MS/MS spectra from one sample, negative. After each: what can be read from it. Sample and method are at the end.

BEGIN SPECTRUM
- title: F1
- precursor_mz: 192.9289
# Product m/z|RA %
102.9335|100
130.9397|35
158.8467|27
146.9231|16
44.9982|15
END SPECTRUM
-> Likely inorganic or metal-containing ion. Confidence 0.80. Eluted at 5.1 min. Energy setting: 30.

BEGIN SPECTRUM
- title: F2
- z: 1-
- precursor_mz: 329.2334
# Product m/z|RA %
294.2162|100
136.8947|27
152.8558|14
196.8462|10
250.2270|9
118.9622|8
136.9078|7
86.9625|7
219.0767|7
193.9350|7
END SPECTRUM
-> Composition C18H33O5-; not identified further. This scan alone may not settle the call. Much of the strong signal is not assigned to this ion. Eluted at 5.1 min. Energy setting: 30.

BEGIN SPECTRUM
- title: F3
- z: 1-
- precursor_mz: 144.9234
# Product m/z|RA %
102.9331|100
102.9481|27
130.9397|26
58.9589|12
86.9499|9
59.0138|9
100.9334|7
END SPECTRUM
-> Likely inorganic or metal-containing ion. Confidence 0.80. Eluted at 5.1 min. Energy setting: 30.

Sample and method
Organism: Lacticaseibacillus casei
Instrument: Thermo Orbitrap Exploris 120
Genotype: evolved strain
Medium: MRS
Material: bacterial cells
Dose: 1.5 mM
Treatment: hydrogen peroxide oxidative stress
Method: negative ion mode, reversed phase
Time: 2 hours
Study: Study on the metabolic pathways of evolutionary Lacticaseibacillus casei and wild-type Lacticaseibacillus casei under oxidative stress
